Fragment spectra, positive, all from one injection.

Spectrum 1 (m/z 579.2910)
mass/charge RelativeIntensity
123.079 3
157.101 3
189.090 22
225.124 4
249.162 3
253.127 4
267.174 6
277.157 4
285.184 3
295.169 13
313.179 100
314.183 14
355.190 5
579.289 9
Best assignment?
Best ion formula, uncertain: C34H43O8+. Observed at 10.8 min.

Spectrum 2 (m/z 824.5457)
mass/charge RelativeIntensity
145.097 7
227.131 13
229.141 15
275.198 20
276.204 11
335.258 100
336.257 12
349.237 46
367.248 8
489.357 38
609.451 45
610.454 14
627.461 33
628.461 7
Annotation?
Best ion formula, uncertain: C45H78NO12+. Observed at 10.8 min.

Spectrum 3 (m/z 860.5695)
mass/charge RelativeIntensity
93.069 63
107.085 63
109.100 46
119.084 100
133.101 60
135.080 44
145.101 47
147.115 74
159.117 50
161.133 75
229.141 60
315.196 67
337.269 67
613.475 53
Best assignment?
Small ions: 109.100 C8H13+, 107.085 C8H11+. Observed at 10.8 min.

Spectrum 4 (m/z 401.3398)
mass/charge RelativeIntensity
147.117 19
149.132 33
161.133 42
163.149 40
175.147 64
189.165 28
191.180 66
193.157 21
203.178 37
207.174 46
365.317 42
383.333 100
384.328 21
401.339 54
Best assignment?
Likely formula C27H44O2 ([M+H]+, ion C27H45O2+). Observed at 10.8 min.
Chance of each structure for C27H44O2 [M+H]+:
CC1(C)C(O)CCC2(C)C1CCC1(C)C2CCC2C1(C)CCC1(C)CCC3OC321 0.10
CC12CCC(=O)C1C1CCC3C4(C)CCC(O)C(C)(C)C4CCC3(C)C1(C)CC2 0.09
not listed 0.81

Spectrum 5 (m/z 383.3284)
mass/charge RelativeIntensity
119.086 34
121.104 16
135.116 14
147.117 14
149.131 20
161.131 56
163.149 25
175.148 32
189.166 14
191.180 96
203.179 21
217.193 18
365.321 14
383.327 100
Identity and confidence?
Ion formula C27H43O+; adduct and structure open. May be an in-source fragment. Observed at 10.9 min.

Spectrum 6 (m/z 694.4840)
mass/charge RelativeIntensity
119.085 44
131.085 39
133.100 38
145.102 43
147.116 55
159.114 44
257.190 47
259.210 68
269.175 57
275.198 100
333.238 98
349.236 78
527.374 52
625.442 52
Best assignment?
Small ions: 131.085 C10H11+, 119.085 C9H11+. Observed at 10.9 min.

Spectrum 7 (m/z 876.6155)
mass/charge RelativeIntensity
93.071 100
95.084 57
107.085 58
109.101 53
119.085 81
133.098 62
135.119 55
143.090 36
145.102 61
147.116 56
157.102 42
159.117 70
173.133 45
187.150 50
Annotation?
Small ions: 173.133 C13H17+, 119.085 C9H11+, 109.101 C8H13+, 107.085 C8H11+, 95.084 C7H11+. Observed at 10.9 min.

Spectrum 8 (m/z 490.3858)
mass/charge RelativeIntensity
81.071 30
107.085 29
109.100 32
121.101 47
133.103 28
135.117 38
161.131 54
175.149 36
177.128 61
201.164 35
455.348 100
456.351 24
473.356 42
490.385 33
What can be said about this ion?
Fragments: 455.348 C30H47O3+, 201.164 C15H21+, 177.128 C12H17O+. Best ion formula, uncertain: C30H52NO4+. Observed at 11.0 min.

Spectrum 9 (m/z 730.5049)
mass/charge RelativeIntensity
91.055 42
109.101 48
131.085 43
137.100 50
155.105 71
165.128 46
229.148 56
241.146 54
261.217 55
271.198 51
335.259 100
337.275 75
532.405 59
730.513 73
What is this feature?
Small ions: 131.085 C10H11+, 109.101 C8H13+, 91.055 C7H7+. Observed at 11.1 min.

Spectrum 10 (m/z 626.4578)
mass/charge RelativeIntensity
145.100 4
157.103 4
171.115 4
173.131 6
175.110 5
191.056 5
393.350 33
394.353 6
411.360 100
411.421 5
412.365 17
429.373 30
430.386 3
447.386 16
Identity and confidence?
Likely formula C35H60O8 ([M+NH4]+, ion C35H64NO8+). Much of the strong signal is not assigned to this ion. Observed at 11.1 min.

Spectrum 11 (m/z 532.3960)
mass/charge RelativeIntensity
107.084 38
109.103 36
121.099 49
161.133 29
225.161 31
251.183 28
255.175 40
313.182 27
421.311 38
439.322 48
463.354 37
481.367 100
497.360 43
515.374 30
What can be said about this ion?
Assigned ions: 497.360 C32H49O4+, 255.175 C18H23O+. Best ion formula, uncertain: C32H54NO5+. Observed at 11.2 min.

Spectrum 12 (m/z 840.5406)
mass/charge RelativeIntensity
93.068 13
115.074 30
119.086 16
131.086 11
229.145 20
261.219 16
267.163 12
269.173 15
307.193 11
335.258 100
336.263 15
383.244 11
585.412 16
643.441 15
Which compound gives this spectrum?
Tentatively the lipid Hex2Cer 33:5;O2 (C45H77NO13, [M+H]+). Observed at 11.2 min.

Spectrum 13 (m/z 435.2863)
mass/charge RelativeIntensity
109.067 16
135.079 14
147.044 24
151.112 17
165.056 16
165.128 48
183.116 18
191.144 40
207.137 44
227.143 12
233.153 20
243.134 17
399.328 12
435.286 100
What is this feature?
Fragments: 233.153 C15H21O2+, 207.137 C13H19O2+, 191.144 C13H19O+, 183.116 C14H15+, 165.128 C11H17O+, 147.044 C9H7O2+. Best ion formula, uncertain: C29H39O3+. Observed at 11.2 min.

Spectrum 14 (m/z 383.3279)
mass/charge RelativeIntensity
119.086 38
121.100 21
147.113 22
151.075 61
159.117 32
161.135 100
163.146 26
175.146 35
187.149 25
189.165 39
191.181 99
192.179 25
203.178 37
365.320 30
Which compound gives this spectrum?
Neutral losses: H2O to 365.320. Small ions: 119.086 C9H11+. Observed at 11.3 min.

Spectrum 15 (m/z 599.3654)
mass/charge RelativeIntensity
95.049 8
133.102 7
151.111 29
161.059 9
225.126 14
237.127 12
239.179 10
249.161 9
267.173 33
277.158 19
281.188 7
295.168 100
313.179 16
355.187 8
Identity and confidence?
Best ion formula, uncertain: C34H51N2O7+. Another ion of the same compound would help confirm this. Observed at 11.3 min.

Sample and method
Source given for the study: eudicotyledons
Mass spectrometer: Maxis II q-TOF
Preparation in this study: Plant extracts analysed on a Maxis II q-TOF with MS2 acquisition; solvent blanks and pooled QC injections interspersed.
Dataset: Various plant parts
Tags: Euphorbia, LC-MS
Repository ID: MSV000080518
